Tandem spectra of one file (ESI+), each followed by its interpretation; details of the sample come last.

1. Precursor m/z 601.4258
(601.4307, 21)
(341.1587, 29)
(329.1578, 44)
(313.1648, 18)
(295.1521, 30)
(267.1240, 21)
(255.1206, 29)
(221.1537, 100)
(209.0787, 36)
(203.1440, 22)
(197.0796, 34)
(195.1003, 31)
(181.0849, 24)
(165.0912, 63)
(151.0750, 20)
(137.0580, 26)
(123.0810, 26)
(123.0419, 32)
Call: The ion is C40H57O4+. A better scan would help confirm this. Observed at 543 s.

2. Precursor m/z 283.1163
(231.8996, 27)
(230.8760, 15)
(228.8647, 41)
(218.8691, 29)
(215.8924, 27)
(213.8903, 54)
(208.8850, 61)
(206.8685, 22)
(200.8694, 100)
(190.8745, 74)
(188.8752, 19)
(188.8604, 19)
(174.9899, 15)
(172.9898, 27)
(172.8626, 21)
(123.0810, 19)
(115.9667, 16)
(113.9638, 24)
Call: No confident match or formula. Observed at 793 s.

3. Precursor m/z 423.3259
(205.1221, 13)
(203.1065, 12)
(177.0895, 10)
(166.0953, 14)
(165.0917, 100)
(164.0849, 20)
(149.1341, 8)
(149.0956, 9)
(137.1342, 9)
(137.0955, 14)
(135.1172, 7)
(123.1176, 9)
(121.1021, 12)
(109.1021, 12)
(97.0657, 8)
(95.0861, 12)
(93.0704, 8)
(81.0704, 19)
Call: Ion formula probably C29H43O2+. Class: Prenol lipids. Estimated probability 0.69. Observed at 599 s.
Possible structures (probability): Vatiquinone, CC(C)=CCCC(C)=CCCC(C)=CCCC(C)(O)CCC1=C(C)C(=O)C(C)=C(C)C1=O as [M+H-H2O]+, p=0.07; CC(C=CC1C(C)CCCC1(C)C)=CC=CC1(C)CCc2c(C)c(O)c(C)c(C)c2O1 as [M+H]+, p=0.06; CC(C)=CCCC(C)=CCCC(C)=CC=CC1(C)CCc2c(C)c(O)c(C)c(C)c2O1 as [M+H]+ (in silico), p=0.04; none of these, p=0.83
Fragment ions: 81.0704 = C6H9+; 93.0704 = C7H9+; 95.0861 = C7H11+; 97.0657 = C6H9O+; 109.1021 = C8H13+; 121.1021 = C9H13+; 123.1176 = C9H15+; 135.1172 = C10H15+; 137.0955 = C9H13O+; 149.0956 = C10H13O+; 165.0917 = C10H13O2+; 203.1065 = C13H15O2+; 205.1221 = C13H17O2+

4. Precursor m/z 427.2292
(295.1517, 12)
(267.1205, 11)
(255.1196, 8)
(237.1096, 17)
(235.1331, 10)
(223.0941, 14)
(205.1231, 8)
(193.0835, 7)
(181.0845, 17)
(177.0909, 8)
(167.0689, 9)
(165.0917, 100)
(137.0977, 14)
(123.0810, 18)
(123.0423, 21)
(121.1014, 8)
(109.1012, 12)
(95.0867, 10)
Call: Ion formula probably C20H36NaO8+. The call may need more than this one scan. Estimated probability 0.54. Observed at 560 s.
Fragment ions: 109.1012 = C8H13+; 121.1014 = C9H13+; 165.0917 = C10H13O2+; 177.0909 = C11H13O2+; 193.0835 = C9H14NaO3+; 205.1231 = C13H17O2+; 223.0941 = C10H16NaO4+; 267.1205 = C12H20NaO5+ loss of C8H16O3; 295.1517 = C14H24NaO5+ loss of C6H12O3

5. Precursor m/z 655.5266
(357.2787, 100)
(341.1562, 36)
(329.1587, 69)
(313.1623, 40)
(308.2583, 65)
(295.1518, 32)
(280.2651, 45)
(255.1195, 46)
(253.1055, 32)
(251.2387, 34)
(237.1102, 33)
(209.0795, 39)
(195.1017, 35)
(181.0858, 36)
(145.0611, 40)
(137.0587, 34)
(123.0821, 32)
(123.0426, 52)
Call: Likely formula C37H70N2O7 ([M+H]+, ion C37H71N2O7+). A better scan would help confirm this. Estimated probability 0.74. Observed at 642 s.
Possible structures for C37H70N2O7 [M+H]+ (probability): NAGlySer 15:0/17:0, CCCCCCCCCCCCCCC(=O)OC(CCCCCCCC)CCCCCCCC(=O)NCC(=O)NC(CO)C(=O)O, p=0.19; CC(C)CCCCCCCCCCCC(=O)OC(CCCCCCCCCCCC(C)C)CC(=O)NCC(=O)NC(CO)C(=O)O, p=0.17; CCCC(C)CCCCCCCCCC(CC(=O)NCC(=O)NC(CO)C(=O)O)OC(=O)CCCCCCCCCCCC(C)C, p=0.13; CCCCCCCCCCCCCCCC(=O)OC(CCCCCCCCCCCCCC)C(=O)NCC(=O)NC(CO)C(=O)O, p=0.04; CCCCCCCCCCCC(=O)OC(CCCCCCCCCCC)CCCCCCCC(=O)NCC(=O)NC(CO)C(=O)O, p=0.03; none of these, p=0.44
Fragment ions: 145.0611 = C5H9N2O3+; 181.0858 = C10H13O3+; 195.1017 = C11H15O3+; 253.1055 = C13H17O5+; 280.2651 = C18H34NO+; 308.2583 = C19H34NO2+; 313.1623 = C16H25O6+; 329.1587 = C16H25O7+; 357.2787 = C24H37O2+

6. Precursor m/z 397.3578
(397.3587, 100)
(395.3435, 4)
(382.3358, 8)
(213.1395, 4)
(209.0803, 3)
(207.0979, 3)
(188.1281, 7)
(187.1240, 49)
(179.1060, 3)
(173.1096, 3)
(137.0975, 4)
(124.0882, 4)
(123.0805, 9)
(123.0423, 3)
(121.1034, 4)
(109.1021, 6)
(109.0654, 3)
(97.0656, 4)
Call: Ion formula probably C27H45N2+. Estimated probability 0.57. Observed at 675 s.
Fragment ions: 109.1021 = C8H13+; 187.1240 = C12H15N2+; 213.1395 = C14H17N2+ loss of C13H28; 382.3358 = C26H42N2+•; 397.3587 = C27H45N2+ (precursor)

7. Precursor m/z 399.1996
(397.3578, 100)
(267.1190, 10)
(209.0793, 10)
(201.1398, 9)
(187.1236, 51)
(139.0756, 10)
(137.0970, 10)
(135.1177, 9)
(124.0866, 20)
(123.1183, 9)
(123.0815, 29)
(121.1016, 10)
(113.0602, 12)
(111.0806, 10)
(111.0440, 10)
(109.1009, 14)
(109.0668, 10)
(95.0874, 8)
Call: Fragments with one fitting formula: 137.0970 C9H13O+, 135.1177 C10H15+, 121.1016 C9H13+, 113.0602 C6H9O2+, 109.1009 C8H13+. Observed at 688 s.

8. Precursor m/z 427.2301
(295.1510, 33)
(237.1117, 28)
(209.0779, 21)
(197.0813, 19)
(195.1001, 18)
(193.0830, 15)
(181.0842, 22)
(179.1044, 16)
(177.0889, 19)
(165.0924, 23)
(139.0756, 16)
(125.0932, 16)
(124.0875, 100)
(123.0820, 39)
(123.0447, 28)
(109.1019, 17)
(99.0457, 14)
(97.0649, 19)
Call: Fragments with one fitting formula: 109.1019 C8H13+. Observed at 720 s.

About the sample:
Organism listed for the study: Homo sapiens
Acquired on: maXis
Extract: ethanol
Method: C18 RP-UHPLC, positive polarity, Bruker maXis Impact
Project: CIAO C18-LC-MS/MS Positive Polarity
Repository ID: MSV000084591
